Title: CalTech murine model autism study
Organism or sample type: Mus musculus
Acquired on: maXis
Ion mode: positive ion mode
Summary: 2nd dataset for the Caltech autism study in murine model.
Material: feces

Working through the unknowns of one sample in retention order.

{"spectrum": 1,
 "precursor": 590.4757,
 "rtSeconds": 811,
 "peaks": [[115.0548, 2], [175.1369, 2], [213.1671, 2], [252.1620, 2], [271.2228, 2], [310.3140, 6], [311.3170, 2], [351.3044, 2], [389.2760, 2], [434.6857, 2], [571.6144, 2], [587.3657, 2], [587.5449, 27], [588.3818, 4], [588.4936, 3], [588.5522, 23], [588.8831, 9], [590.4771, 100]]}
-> Ion formula C34H65NNaO5+; adduct and structure open. Another ion of the same compound would help confirm this.

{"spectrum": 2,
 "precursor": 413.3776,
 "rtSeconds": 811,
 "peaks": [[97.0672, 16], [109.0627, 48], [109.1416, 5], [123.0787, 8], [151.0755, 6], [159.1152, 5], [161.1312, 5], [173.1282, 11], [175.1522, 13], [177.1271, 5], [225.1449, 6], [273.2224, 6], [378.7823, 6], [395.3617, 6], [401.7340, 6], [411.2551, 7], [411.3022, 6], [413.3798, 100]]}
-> Tentative composition C29H49O+.

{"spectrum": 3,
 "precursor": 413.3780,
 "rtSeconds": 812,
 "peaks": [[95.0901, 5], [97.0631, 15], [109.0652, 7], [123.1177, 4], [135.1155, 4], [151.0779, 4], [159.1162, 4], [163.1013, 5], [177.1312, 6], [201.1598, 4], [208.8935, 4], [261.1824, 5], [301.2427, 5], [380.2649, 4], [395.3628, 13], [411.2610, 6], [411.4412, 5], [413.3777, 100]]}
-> Ion formula C29H49O+; adduct and structure open.

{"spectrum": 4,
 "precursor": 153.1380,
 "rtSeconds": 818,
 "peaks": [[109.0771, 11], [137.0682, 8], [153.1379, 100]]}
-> Tentative composition C9H17N2+. This scan alone may not settle the call. Estimated probability 0.85.
Assigned peaks: 109.0771 C6H9N2+ (C3H8 lost); 153.1379 precursor

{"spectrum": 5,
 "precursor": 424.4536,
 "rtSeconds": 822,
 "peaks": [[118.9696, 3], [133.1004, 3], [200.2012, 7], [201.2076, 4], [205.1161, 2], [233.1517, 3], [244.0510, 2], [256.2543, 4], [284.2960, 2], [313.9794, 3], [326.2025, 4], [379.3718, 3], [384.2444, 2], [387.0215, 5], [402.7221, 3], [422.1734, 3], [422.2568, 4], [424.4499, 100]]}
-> Tentative composition C28H58NO+. This scan alone may not settle the call.

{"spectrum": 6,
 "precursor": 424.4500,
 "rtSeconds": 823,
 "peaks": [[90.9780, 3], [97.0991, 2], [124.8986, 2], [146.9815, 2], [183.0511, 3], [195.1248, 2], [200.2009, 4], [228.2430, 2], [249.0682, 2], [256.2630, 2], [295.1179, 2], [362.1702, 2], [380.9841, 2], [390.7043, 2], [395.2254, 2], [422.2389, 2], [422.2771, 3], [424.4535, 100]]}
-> Tentative composition C28H58NO+.

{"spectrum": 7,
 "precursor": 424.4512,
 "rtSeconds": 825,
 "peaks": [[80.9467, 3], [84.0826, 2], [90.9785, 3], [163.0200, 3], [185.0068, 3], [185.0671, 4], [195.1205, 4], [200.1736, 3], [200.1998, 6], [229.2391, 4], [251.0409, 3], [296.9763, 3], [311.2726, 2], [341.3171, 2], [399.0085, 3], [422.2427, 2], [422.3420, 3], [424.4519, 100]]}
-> Tentative composition C28H58NO+. This scan alone may not settle the call.

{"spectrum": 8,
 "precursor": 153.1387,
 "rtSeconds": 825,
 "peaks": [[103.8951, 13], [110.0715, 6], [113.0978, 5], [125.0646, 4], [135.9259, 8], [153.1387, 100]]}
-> Tentative composition C9H17N2+. This scan alone may not settle the call.

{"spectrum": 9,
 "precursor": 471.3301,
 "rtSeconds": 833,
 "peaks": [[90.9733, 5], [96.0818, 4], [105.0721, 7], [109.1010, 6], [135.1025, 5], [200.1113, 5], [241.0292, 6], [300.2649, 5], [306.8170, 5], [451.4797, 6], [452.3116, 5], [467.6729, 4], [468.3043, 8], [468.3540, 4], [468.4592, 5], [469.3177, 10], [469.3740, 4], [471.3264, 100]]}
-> Small ions: 109.1010 C8H13+, 96.0818 C6H10N+. Formula: undetermined. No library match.

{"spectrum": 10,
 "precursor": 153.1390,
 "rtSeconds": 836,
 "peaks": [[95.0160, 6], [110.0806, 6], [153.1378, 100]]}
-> Tentative composition C9H17N2+. This scan alone may not settle the call.

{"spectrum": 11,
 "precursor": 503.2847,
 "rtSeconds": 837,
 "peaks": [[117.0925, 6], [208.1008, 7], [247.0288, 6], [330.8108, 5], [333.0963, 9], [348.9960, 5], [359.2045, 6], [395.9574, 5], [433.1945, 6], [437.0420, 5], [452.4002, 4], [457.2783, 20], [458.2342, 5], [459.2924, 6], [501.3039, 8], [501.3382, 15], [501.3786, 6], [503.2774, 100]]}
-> Precursor loses CO2 to 459.2924, CH2O2 to 457.2783. Formula: undetermined. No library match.

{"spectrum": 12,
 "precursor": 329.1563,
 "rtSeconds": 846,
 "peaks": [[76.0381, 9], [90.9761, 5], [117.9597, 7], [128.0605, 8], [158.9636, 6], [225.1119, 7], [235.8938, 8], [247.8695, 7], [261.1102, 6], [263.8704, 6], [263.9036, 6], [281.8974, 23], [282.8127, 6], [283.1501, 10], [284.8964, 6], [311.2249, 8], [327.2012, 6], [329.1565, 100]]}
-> Precursor loses CH2O2 to 283.1501. Small ions: 76.0381 C2H6NO2+. Formula: undetermined. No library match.

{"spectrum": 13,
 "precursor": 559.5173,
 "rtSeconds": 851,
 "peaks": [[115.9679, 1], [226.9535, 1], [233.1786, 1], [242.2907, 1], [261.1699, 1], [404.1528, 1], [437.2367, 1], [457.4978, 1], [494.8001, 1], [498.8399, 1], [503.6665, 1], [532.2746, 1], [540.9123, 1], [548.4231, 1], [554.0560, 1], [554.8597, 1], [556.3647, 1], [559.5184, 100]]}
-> Ion formula C34H68N2NaO2+; adduct and structure open. Another ion of the same compound would help confirm this.

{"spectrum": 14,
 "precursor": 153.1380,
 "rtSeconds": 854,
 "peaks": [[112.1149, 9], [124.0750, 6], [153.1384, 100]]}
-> Tentative composition C9H17N2+. This scan alone may not settle the call.

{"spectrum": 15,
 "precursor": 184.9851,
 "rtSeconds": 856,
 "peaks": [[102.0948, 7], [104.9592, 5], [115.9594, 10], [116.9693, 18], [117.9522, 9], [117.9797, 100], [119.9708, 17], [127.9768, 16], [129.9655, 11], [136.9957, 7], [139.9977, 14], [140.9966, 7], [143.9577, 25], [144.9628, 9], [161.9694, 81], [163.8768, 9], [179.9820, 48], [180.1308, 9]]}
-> Likely inorganic or metal-containing ion. Estimated probability 0.80.

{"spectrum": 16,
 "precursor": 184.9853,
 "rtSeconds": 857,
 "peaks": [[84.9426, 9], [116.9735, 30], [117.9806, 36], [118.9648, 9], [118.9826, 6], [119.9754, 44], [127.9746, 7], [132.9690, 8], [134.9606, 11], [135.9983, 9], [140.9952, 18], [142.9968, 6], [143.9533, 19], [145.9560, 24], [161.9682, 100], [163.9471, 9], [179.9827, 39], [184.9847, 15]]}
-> Likely inorganic or metal-containing ion. Estimated probability 0.80.

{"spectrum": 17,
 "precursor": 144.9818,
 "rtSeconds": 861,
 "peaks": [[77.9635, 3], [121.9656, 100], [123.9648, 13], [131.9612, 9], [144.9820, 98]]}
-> Likely inorganic or metal-containing ion. Estimated probability 0.80.

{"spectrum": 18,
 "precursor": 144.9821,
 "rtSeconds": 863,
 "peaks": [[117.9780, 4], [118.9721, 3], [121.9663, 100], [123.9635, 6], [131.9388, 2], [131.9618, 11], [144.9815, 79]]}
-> Likely inorganic or metal-containing ion. Estimated probability 0.80.

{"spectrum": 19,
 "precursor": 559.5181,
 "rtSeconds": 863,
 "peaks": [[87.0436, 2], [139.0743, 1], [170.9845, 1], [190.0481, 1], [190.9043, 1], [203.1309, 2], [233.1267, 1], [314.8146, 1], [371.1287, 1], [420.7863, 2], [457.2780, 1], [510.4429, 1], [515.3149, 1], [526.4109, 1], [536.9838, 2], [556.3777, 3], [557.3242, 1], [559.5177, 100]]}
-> Ion formula C34H68N2NaO2+; adduct and structure open. Another ion of the same compound would help confirm this.

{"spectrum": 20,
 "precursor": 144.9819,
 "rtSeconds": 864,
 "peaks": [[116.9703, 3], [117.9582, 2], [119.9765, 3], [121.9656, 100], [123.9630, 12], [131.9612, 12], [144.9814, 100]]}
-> Likely inorganic or metal-containing ion. Estimated probability 0.80.

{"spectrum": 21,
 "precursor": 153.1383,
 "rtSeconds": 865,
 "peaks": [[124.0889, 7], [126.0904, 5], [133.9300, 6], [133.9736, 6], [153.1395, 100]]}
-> Tentative composition C9H17N2+.

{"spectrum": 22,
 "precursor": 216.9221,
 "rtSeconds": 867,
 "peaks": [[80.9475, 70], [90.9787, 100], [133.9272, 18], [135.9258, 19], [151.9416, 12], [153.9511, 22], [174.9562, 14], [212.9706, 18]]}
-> Likely inorganic or metal-containing ion. Estimated probability 0.80.

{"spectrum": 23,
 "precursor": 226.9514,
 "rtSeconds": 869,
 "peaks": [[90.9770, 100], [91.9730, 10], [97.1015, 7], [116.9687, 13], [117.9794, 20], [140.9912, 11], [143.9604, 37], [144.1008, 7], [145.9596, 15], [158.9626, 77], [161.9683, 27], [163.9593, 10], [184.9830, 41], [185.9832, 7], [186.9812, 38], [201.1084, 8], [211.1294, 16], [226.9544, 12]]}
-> Likely inorganic or metal-containing ion. This scan alone may not settle the call. Estimated probability 0.78.

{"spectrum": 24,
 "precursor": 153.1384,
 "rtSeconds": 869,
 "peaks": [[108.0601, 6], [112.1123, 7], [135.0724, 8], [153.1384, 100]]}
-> Tentative composition C9H17N2+.

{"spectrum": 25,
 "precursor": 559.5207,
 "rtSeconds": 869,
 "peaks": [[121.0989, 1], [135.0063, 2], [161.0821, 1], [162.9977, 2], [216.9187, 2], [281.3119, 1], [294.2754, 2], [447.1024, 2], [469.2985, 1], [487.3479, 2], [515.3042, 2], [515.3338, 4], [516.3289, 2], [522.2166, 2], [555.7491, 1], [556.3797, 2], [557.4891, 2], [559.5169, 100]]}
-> Tentative composition C34H68N2NaO2+. Another ion of the same compound would help confirm this.
